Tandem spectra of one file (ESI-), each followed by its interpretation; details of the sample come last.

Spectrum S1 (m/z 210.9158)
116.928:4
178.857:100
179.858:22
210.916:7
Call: Likely inorganic or metal-containing ion. Estimated probability 0.80. The spectrum may be mixed. tR 30.1 min. Collision energy 21.5.

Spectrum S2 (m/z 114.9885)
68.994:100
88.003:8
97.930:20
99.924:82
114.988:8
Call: Likely inorganic or metal-containing ion. A better scan would help confirm this. Estimated probability 0.78. The spectrum may be mixed. tR 30.1 min. Collision energy 21.5.

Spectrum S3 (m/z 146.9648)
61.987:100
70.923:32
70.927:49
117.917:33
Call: Likely inorganic or metal-containing ion. A better scan would help confirm this. Estimated probability 0.78. tR 30.1 min. Collision energy 21.5.

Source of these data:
Organism or sample type: Solanum lycopersicum
Instrument: Thermo Q Exactive Plus Orbitrap
Preparation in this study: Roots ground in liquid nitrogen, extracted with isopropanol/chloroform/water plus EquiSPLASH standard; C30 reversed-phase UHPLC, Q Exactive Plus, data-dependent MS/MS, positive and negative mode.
Sample: treatment: control (no waterlogging); strain: Moneymaker; method: C30 reversed phase, negative mode; material: roots; extract: isopropanol/chloroform/methanol lipid extraction
Project: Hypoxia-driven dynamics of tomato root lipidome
